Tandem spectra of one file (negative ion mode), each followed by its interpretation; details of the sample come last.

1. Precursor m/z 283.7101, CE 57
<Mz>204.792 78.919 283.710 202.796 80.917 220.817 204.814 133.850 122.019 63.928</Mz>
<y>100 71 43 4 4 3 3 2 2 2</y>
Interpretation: Likely inorganic or metal-containing ion. Eluted at 4.4 min.

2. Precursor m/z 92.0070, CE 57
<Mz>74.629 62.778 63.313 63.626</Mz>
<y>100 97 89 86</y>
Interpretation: Ion formula probably C2H3O4-. What was isolated is the M+1 isotope of that ion. Eluted at 4.6 min.

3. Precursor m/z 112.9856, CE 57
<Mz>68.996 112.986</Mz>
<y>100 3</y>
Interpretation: Tentatively Trifluoroacetic acid, O=C(O)C(F)(F)F (C2HF3O2, [M-H]-). Class: Carboxylic acids and derivatives. This scan alone may not settle the call. Eluted at 4.6 min.
Chance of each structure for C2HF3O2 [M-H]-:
  Trifluoroacetic acid, O=C(O)C(F)(F)F (54%)
  2,2-difluoro-2-hydroxyacetyl fluoride, O=C(F)C(O)(F)F (9%)
  difluoromethyl carbonofluoridate, O=C(F)OC(F)F (4%)
  something else (33%)
Peaks:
  m/z 68.996 CF3- (CO2 lost)
  m/z 112.986 precursor

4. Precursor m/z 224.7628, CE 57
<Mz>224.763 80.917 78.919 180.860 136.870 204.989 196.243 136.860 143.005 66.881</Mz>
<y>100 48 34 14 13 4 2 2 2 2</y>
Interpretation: Likely inorganic or metal-containing ion. Eluted at 4.4 min.

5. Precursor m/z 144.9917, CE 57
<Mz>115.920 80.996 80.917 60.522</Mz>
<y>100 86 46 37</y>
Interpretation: Ion C3HF4O2-, likely [M-H]- of C3H2F4O2; structure open. Some main peaks are unassigned, so the spectrum may be mixed. The spectrum may be mixed. Eluted at 4.5 min.

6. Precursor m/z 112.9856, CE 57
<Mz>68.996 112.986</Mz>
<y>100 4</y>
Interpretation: Ion formula probably C2H2NaO4-. This ion alone may not settle the call. Eluted at 4.6 min.
Peaks:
  m/z 68.996 CH2NaO2- (CO2 lost)
  m/z 112.986 precursor

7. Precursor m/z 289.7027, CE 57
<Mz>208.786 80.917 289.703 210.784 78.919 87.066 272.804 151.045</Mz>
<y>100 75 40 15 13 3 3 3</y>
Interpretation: Likely inorganic or metal-containing ion. Eluted at 4.4 min.

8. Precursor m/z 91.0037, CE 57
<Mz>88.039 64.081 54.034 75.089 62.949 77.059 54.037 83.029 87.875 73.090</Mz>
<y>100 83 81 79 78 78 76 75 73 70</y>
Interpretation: Ion formula probably C2H3O4-. Some main peaks are unassigned, so the spectrum may be mixed. Eluted at 4.5 min.

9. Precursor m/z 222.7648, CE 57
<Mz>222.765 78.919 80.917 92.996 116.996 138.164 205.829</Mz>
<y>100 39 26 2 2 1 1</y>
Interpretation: Likely inorganic or metal-containing ion. Eluted at 4.4 min.

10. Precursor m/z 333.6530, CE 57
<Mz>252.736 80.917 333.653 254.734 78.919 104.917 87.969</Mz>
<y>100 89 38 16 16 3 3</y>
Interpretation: Likely inorganic or metal-containing ion. Eluted at 4.4 min.

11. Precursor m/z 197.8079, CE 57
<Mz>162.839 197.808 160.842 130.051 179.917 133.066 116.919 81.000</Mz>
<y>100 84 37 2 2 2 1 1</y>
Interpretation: Likely inorganic or metal-containing ion. Eluted at 4.6 min.

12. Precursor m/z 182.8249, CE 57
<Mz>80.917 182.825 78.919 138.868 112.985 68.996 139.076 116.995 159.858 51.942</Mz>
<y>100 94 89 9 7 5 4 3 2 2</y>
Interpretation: Likely inorganic or metal-containing ion. Eluted at 4.4 min.

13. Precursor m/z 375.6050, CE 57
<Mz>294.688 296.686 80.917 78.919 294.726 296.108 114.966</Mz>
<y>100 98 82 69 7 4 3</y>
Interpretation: Likely inorganic or metal-containing ion. Eluted at 4.4 min.

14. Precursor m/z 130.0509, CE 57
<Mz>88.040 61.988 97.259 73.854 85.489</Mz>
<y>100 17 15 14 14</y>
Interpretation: Composition C5H8NO3-; not identified further. Eluted at 4.6 min.
Peaks:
  m/z 88.040 C3H6NO2- (C2H2O lost)

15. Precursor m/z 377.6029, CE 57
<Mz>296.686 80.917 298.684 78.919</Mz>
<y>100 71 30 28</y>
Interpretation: Likely inorganic or metal-containing ion. Eluted at 4.4 min.

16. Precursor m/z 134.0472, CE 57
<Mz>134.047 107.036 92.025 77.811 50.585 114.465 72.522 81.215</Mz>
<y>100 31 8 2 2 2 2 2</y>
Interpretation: Likely Adenine, Nc1nc[nH]c2ncnc1-2 (C5H5N5, [M-H]-). Eluted at 4.4 min.
Chance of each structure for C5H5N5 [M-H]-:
  Adenine, Nc1nc[nH]c2ncnc1-2 (76%)
  something else (24%)
Peaks:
  m/z 92.025 C4H2N3- (CH2N2 lost)
  m/z 107.036 C4H3N4- (HCN lost)
  m/z 134.047 precursor

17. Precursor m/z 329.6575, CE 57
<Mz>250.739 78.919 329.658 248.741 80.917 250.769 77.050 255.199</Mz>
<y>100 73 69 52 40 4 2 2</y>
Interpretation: Likely inorganic or metal-containing ion. Eluted at 4.4 min.

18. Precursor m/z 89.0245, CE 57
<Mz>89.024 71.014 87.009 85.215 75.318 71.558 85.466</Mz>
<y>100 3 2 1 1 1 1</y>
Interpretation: Composition C3H5O3-; not identified further. This scan alone may not settle the call. Eluted at 4.5 min.

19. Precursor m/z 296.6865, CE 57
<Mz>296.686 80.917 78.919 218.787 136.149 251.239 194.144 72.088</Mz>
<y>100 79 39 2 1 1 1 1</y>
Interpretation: Likely inorganic or metal-containing ion. Eluted at 4.4 min.

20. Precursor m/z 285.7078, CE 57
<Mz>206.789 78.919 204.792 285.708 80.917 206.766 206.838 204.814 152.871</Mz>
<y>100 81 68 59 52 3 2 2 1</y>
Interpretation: Likely inorganic or metal-containing ion. Eluted at 4.4 min.

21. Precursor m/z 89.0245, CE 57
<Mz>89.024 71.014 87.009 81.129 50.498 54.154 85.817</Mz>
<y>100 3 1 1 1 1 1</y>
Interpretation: Composition C3H5O3-; not identified further. This scan alone may not settle the call. Eluted at 4.4 min.

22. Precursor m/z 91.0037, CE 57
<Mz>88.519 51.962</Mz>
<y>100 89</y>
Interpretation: Ion formula probably C2H3O4-. This scan alone may not settle the call. Some main peaks are unassigned, so the spectrum may be mixed. Eluted at 4.4 min.

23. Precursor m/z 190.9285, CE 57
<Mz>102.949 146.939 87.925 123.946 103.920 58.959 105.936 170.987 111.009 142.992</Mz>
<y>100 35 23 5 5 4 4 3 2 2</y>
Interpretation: Likely inorganic or metal-containing ion. Eluted at 4.6 min.

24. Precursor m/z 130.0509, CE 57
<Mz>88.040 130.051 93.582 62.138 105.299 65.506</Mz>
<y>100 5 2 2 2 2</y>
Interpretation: Composition C5H8NO3-; not identified further. This scan alone may not settle the call. Eluted at 4.6 min.
Peaks:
  m/z 88.040 C3H6NO2- (C2H2O lost)
  m/z 130.051 precursor

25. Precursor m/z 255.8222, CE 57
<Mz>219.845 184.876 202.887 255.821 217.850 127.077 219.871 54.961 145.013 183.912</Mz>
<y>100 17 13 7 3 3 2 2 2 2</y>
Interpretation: Likely inorganic or metal-containing ion. Eluted at 4.6 min.

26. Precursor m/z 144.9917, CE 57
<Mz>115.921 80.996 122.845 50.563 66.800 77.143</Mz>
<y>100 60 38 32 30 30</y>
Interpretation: Ion formula probably C3HF4O2-. Some main peaks are unassigned, so the spectrum may be mixed. Eluted at 4.6 min.

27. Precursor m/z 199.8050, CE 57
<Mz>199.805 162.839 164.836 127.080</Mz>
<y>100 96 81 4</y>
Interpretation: Likely inorganic or metal-containing ion. This scan alone may not settle the call. Eluted at 4.5 min.

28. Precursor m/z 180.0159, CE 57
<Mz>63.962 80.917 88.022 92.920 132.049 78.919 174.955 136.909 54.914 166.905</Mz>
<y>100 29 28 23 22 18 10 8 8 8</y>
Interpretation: Candidate ion formulas, none certain: C5H10NO2S2- 0.38. Eluted at 4.5 min.

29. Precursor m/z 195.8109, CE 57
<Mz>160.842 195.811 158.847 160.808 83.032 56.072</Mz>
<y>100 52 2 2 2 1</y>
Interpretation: Likely inorganic or metal-containing ion. Eluted at 4.6 min.

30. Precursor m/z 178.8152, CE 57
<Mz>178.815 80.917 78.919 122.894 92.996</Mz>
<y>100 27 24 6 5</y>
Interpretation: Likely inorganic or metal-containing ion. Eluted at 4.5 min.

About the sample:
Organism: Homo sapiens; Rickettsia parkeri
Instrument: Thermo Q Exactive HF hybrid Orbitrap
Strain: A549
Material: A549 cells
Treatment: Rickettsia parkeri infection
Time: 4 days
This injection: genotype: Rickettsia parkeri & human
Data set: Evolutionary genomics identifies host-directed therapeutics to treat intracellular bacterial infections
